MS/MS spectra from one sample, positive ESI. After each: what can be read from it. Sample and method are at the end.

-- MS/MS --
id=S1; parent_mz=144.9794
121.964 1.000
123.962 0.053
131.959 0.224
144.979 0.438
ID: Reads as inorganic or metal-containing ion. A better scan would help confirm this. Retention time: 14.6 min.

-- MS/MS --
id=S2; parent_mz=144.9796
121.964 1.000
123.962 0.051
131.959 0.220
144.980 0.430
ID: Reads as inorganic or metal-containing ion. A better scan would help confirm this. Retention time: 14.6 min.

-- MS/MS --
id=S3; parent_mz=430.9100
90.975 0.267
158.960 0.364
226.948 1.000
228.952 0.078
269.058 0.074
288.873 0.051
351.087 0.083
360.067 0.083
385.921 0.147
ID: Reads as inorganic or metal-containing ion. Retention time: 14.6 min.

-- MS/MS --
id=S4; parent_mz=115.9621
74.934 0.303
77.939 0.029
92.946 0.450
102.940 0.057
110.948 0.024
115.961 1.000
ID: Reads as inorganic or metal-containing ion. A better scan would help confirm this. Retention time: 14.6 min.

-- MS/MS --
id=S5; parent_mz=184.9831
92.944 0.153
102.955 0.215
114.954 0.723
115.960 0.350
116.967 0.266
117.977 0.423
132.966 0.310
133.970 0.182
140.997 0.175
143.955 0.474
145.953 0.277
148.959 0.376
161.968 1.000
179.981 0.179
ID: Reads as inorganic or metal-containing ion. Retention time: 14.6 min.

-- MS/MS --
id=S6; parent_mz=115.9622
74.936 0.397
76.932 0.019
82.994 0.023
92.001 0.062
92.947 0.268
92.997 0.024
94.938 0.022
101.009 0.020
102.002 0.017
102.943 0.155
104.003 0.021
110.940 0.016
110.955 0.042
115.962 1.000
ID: Reads as inorganic or metal-containing ion. A better scan would help confirm this. Retention time: 14.7 min.

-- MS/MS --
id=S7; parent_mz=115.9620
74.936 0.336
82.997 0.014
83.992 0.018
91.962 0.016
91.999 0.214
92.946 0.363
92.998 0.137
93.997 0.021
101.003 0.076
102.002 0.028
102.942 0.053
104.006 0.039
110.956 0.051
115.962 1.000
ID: Reads as inorganic or metal-containing ion. A better scan would help confirm this. Retention time: 14.7 min.

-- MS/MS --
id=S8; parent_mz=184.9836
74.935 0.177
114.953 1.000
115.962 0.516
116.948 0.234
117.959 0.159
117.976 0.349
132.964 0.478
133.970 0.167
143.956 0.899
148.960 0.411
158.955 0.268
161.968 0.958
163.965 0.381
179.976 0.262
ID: Reads as inorganic or metal-containing ion. Retention time: 14.7 min.

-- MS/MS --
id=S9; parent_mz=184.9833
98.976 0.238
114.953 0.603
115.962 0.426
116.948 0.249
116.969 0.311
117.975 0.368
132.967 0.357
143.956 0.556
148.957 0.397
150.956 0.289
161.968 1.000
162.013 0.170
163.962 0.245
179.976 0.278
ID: Reads as inorganic or metal-containing ion. Retention time: 14.7 min.

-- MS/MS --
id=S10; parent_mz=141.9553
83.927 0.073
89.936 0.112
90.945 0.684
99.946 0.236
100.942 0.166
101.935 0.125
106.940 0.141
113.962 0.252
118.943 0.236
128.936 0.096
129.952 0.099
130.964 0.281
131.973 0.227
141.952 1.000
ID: Reads as inorganic or metal-containing ion. Retention time: 14.7 min.

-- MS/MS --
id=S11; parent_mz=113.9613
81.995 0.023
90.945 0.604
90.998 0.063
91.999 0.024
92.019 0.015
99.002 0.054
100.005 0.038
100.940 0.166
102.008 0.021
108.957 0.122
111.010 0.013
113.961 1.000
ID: Reads as inorganic or metal-containing ion. Retention time: 14.8 min.

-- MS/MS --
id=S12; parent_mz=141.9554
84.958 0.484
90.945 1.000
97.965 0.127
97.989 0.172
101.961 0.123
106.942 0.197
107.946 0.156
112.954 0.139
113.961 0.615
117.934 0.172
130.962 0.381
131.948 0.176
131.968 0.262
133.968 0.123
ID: Reads as inorganic or metal-containing ion. A better scan would help confirm this. Retention time: 14.8 min.

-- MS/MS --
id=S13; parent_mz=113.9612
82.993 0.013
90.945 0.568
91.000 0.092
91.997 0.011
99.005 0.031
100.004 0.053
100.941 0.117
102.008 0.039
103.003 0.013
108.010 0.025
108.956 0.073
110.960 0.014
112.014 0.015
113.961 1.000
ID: Reads as inorganic or metal-containing ion. Retention time: 14.8 min.

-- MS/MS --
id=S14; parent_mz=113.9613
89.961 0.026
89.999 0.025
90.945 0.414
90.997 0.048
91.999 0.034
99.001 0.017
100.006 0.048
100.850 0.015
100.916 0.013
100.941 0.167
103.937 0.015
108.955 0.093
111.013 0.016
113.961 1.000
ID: Reads as inorganic or metal-containing ion. Retention time: 14.8 min.

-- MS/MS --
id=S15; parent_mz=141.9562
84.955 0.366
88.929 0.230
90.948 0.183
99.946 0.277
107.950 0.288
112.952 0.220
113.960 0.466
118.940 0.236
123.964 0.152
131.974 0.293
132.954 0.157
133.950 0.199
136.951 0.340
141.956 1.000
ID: Reads as inorganic or metal-containing ion. A better scan would help confirm this. Retention time: 14.8 min.

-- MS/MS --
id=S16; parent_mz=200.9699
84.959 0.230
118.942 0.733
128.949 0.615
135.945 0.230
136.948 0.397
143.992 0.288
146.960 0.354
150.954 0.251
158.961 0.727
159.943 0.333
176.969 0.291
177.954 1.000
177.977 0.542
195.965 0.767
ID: Best ion formula, uncertain: C9H3ClNaO2+. A better scan would help confirm this. Much of the strong signal is not assigned to this ion. Retention time: 14.8 min.

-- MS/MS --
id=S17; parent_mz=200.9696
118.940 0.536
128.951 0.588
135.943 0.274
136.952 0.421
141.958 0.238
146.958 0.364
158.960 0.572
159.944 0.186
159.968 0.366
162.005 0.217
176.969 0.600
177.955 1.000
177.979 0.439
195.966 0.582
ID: Reads as inorganic or metal-containing ion. Retention time: 14.8 min.

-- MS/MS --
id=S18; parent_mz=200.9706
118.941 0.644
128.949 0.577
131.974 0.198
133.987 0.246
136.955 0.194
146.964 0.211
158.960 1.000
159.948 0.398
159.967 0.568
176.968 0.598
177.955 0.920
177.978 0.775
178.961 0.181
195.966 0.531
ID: Reads as inorganic or metal-containing ion. Retention time: 14.9 min.

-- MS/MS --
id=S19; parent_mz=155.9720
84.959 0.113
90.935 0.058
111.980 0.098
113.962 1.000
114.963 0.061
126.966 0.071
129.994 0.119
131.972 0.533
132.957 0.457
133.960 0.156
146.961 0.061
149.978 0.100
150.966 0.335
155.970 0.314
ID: Reads as inorganic or metal-containing ion. Retention time: 14.9 min.

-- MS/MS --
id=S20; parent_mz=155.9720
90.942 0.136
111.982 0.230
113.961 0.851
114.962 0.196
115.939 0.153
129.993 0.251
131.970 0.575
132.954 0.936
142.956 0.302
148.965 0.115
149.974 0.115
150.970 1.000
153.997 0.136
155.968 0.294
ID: Reads as inorganic or metal-containing ion. Retention time: 14.9 min.

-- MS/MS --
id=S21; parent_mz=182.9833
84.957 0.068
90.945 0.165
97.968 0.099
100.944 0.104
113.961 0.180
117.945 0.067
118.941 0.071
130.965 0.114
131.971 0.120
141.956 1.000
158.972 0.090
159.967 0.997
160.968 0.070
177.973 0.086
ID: Reads as inorganic or metal-containing ion. Retention time: 14.9 min.

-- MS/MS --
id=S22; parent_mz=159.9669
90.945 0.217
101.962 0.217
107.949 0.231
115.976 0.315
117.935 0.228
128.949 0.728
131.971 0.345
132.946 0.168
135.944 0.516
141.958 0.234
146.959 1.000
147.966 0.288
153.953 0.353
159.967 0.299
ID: Reads as inorganic or metal-containing ion. Retention time: 14.9 min.

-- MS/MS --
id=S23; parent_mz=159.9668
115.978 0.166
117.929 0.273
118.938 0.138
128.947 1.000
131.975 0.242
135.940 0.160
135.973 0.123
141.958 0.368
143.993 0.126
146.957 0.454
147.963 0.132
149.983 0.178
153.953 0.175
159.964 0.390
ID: Reads as inorganic or metal-containing ion. A better scan would help confirm this. Retention time: 14.9 min.

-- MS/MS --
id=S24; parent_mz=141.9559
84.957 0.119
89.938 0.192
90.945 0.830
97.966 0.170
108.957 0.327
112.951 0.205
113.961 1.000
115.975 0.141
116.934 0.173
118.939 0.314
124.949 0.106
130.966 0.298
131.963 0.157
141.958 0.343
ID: Reads as inorganic or metal-containing ion. Retention time: 14.9 min.

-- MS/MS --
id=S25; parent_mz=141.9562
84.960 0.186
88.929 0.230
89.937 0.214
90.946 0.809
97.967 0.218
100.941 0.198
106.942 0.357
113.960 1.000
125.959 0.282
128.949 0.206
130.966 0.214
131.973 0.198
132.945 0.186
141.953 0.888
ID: Reads as inorganic or metal-containing ion. Retention time: 14.9 min.

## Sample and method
Organism or sample type: Citrus sinensis
Instrument: maXis 4G
This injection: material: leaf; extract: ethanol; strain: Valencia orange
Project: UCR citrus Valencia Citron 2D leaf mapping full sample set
